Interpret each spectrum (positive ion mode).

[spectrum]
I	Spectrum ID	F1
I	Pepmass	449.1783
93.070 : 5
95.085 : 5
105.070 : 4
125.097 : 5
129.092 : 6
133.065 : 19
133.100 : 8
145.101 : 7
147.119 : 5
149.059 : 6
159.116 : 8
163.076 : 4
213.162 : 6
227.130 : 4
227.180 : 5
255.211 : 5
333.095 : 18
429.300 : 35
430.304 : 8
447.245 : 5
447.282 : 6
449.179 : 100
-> Tentative composition C21H30NaO9+. A better scan would help confirm this. Observed at 305 s.

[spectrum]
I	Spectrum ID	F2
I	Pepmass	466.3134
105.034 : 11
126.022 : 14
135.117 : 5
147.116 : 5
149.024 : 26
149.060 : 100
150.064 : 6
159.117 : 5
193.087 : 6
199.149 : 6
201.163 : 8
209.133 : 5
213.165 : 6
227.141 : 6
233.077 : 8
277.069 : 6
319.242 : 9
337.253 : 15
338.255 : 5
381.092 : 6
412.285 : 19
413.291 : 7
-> Neutral losses: 3 H2O to 412.285. Tentatively glycocholic acid, CC(CCC(=O)NCC(=O)O)C1CCC2C3C(O)CC4CC(O)CCC4(C)C3CC(O)C12C or a related isomer (C26H43NO6, [M+H]+). This spectrum alone may not be enough to confirm it. Observed at 307 s.
Ranked candidates for C26H43NO6 [M+H]+: glycocholic acid, CC(CCC(=O)NCC(=O)O)C1CCC2C3C(O)CC4CC(O)CCC4(C)C3CC(O)C12C: 0.40; CC(CCC(=O)NCC(=O)O)C1CCC2C3(O)CCC4CC(O)CCC4(C)C3CC(O)C12C: 0.03; other: 0.57

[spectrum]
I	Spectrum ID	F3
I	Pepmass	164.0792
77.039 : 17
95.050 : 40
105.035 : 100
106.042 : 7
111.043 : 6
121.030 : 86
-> Composition C10H11O2+; not identified further. The selected precursor is its M+1 isotope peak. Observed at 307 s.

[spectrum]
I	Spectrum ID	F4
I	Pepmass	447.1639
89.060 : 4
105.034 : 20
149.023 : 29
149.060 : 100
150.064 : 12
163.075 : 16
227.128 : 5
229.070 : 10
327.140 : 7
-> Tentative composition C23H27O9+. Class: Benzene and substituted derivatives. Observed at 310 s.
Ranked candidates for C23H26O9 [M+H]+: O=C(OCCOCCOCCOCCOC(=O)c1ccccc1C(=O)O)c1ccccc1 (in silico): 0.13; O=C(OCCOCCOC(=O)c1ccccc1C(=O)OCCOCCO)c1ccccc1 (in silico): 0.06; other: 0.81

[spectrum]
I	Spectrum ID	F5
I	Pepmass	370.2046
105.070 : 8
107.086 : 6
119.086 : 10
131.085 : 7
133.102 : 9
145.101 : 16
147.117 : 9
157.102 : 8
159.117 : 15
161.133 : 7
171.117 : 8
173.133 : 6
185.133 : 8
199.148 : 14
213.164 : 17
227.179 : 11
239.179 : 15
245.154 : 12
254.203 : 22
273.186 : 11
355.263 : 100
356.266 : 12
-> Composition C19H32NO4S+; not identified further. A better scan would help confirm this. Some main peaks are unassigned, so the spectrum may be mixed. Observed at 314 s.

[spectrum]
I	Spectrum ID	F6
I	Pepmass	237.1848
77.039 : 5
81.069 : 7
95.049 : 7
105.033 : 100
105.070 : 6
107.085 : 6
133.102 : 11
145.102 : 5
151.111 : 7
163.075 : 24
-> Likely formula C15H24O2 ([M+H]+, ion C15H25O2+). A better scan would help confirm this. Observed at 320 s.

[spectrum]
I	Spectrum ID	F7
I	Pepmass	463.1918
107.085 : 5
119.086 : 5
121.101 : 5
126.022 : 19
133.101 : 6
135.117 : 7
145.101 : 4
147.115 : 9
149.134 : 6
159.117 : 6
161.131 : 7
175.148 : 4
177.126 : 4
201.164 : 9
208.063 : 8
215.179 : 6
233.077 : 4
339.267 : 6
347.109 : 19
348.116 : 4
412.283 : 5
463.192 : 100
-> Tentative composition C22H32NaO9+. A better scan would help confirm this. Observed at 322 s.

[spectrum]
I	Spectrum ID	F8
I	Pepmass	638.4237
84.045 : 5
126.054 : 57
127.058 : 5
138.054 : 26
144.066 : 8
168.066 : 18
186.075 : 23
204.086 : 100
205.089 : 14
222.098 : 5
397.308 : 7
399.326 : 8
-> Peaks explained: 204.086 C8H14NO5+, 126.054 C6H8NO2+. Likely formula C35H59NO9 ([M+H]+, ion C35H60NO9+). Observed at 325 s.
Ranked candidates for C35H59NO9 [M+H]+: CC(=O)NC1C(OC2CC3CC(O)CCC3(C)C3CCC4(C)C(C(C)CCCC(C)C(=O)O)CCC4C23)OC(CO)C(O)C1O (in silico): 0.09; CC(=O)NC1C(OC2CCC3(C)C(C2)CC(O)C2C3CCC3(C)C(C(C)CCCC(C)C(=O)O)CCC23)OC(CO)C(O)C1O (in silico): 0.03; other: 0.88

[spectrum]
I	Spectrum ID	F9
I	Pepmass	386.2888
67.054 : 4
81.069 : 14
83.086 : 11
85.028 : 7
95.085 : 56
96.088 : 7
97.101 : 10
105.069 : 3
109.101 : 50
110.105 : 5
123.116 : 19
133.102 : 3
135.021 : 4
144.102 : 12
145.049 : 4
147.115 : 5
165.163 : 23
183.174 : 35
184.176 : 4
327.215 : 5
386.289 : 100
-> Peaks explained: 183.174 C12H23O+, 144.102 C7H14NO2+, 123.116 C9H15+, 109.101 C8H13+, 95.085 C7H11+, 81.069 C6H9+. Likely formula C21H39NO5 ([M+H]+, ion C21H40NO5+). Observed at 329 s.

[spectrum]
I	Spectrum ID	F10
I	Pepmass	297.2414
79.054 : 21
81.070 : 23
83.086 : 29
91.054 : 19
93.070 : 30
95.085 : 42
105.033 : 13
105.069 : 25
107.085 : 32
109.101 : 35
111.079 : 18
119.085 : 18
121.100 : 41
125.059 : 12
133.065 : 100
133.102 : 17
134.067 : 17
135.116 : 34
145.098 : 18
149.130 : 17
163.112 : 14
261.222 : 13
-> Neutral losses: 2 H2O to 261.222. Composition C18H33O3+; not identified further. A better scan would help confirm this. Observed at 331 s.

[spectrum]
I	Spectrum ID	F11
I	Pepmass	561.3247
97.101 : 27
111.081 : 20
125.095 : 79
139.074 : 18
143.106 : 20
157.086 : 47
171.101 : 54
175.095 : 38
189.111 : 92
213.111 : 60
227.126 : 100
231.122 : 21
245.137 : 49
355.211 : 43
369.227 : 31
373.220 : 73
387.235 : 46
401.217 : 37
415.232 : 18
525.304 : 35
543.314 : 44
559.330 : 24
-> Neutral losses: H2O to 543.314, 2 H2O to 525.304. Tentative composition C28H49O11+. A better scan would help confirm this. Observed at 332 s.

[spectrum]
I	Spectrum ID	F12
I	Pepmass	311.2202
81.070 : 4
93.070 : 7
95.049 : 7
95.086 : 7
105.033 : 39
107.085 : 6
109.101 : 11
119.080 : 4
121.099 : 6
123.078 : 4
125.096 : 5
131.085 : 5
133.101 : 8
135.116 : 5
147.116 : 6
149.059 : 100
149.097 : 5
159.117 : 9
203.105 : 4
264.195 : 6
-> Fragment formulas: 159.117 C12H15+, 149.059 C9H9O2+, 109.101 C8H13+, 105.033 C7H5O+. Tentative composition C18H31O4+. Observed at 333 s.

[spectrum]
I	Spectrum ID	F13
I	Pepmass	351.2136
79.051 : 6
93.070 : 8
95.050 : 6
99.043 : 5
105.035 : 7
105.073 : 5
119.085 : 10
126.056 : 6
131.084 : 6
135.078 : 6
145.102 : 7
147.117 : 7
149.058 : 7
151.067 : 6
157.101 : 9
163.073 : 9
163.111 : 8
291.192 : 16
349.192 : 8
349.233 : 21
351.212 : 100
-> Neutral losses: C2H4O2 to 291.192. Tentative composition C18H32NaO5+. A better scan would help confirm this. Observed at 335 s.

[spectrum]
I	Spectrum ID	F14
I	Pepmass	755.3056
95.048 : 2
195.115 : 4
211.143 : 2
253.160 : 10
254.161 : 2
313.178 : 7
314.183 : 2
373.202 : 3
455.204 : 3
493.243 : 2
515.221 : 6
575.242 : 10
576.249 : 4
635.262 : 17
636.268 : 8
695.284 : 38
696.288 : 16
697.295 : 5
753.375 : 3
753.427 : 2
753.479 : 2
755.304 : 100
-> Neutral losses: C2H4O2 to 695.284, C6H12O6 to 575.242. Formula: undetermined. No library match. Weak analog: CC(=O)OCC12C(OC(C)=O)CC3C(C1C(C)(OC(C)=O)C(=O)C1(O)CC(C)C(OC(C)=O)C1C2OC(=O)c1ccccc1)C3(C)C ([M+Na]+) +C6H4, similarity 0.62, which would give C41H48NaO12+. Observed at 335 s.

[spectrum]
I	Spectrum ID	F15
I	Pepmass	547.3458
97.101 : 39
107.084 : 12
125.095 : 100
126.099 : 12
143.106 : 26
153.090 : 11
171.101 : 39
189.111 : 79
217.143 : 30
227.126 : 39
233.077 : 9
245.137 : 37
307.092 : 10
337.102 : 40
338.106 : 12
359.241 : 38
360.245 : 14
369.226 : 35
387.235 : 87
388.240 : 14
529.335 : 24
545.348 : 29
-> Neutral losses: H2O to 529.335. Tentative composition C28H51O10+. A better scan would help confirm this. Observed at 337 s.

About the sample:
Organism or sample type: Homo sapiens
Acquired on: maXis
Preparation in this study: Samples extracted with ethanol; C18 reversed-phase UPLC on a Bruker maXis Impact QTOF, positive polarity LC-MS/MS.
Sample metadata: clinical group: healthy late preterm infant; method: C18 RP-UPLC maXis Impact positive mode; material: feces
